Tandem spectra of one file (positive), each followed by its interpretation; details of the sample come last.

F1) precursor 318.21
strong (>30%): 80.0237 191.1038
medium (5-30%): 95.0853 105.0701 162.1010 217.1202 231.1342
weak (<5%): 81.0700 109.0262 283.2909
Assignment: By mass alone: 105.0701 C8H9+, 95.0853 C7H11+. Eluted at 5.8 min.

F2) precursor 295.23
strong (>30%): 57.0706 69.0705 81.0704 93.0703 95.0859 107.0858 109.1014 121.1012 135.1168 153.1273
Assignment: By mass alone: 95.0859 C7H11+, 93.0703 C7H9+, 81.0704 C6H9+, 69.0705 C5H9+. Eluted at 5.8 min.

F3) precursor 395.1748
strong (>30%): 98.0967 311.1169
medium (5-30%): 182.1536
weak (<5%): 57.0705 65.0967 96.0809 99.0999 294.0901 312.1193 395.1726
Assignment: By mass alone: 98.0967 C6H12N+. Eluted at 5.8 min.

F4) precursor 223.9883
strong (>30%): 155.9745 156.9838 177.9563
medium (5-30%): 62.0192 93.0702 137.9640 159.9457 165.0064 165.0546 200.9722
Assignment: Likely inorganic or metal-containing ion. Eluted at 5.8 min.

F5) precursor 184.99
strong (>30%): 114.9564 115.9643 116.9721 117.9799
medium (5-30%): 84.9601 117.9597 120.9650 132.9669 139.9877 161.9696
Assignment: Likely inorganic or metal-containing ion. Eluted at 5.8 min.

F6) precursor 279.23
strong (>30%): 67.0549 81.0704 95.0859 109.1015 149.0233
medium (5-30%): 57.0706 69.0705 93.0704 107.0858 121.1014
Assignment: Not annotated. Eluted at 5.8 min.

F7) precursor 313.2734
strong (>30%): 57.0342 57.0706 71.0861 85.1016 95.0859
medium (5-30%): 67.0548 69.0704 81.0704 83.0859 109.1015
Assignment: By mass alone: 109.1015 C8H13+, 95.0859 C7H11+, 85.1016 C6H13+, 83.0859 C6H11+, 81.0704 C6H9+, 71.0861 C5H11+, 69.0704 C5H9+. Eluted at 5.8 min.

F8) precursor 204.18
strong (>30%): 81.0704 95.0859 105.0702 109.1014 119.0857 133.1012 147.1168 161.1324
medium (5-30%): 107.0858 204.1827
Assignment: No confident match or formula. Eluted at 5.8 min.

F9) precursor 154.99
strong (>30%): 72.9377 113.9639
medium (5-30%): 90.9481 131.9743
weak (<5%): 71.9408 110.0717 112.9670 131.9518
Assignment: Likely inorganic or metal-containing ion. Eluted at 5.8 min.

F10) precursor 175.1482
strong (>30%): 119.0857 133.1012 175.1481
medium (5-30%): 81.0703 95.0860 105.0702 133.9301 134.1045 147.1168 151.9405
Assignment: By mass alone: 147.1168 C11H15+, 119.0857 C9H11+, 105.0702 C8H9+, 95.0860 C7H11+, 81.0703 C6H9+. Eluted at 5.8 min.

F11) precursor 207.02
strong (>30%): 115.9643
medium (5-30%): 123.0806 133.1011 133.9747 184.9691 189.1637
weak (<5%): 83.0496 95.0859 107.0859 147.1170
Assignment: Likely inorganic or metal-containing ion. This scan alone may not settle the call. Eluted at 5.8 min.

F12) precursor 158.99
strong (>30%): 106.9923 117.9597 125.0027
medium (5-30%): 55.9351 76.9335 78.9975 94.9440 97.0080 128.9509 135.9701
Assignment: Likely inorganic or metal-containing ion. Eluted at 5.8 min.

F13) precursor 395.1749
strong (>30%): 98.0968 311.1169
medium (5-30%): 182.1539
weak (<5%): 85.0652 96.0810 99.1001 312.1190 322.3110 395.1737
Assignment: By mass alone: 98.0968 C6H12N+. Eluted at 5.8 min.

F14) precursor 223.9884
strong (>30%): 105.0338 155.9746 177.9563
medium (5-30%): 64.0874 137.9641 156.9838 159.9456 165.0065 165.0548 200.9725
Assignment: Likely inorganic or metal-containing ion. Eluted at 5.8 min.

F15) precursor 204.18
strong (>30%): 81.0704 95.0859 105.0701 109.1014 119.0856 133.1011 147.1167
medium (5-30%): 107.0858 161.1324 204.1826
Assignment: Not annotated. Eluted at 5.8 min.

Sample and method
Source: Euphorbiaceae
Instrument: Q-Exactive Plus
Preparation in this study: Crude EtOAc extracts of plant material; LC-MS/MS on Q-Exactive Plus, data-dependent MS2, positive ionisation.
Method: Q-Exactive Plus, ddMS2, positive mode
Material: plant crude extract
Extract: ethyl acetate
Setting: New Caledonia
Data set: New Caledonian Euphorbiaceae part2
